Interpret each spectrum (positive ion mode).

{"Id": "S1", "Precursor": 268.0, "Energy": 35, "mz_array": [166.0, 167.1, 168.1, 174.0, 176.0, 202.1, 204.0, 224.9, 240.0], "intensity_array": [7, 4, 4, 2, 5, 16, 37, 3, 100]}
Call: Likely inorganic or metal-containing ion. Retention time: 56.6 min.

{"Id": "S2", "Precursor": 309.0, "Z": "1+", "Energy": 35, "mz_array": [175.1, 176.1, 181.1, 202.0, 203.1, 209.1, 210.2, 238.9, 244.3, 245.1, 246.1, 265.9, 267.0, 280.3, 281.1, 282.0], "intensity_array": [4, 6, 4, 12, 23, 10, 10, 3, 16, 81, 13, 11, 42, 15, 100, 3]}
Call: Likely siloxane background ion. A better scan would help confirm this. Retention time: 56.6 min.

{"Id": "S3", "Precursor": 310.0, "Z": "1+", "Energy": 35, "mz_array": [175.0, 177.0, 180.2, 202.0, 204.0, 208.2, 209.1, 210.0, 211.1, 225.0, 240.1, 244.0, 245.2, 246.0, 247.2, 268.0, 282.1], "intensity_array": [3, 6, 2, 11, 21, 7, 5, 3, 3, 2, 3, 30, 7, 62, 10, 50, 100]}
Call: Likely inorganic or metal-containing ion. A better scan would help confirm this. Retention time: 56.6 min.

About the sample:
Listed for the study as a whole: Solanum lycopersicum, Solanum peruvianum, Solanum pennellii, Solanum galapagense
Mass spectrometer: LTQ-FT (Thermo Fisher Scientific)
Sample: tissue: fruit; organism: Solanum lycopersicum; cultivar: Micro-Tom
Title: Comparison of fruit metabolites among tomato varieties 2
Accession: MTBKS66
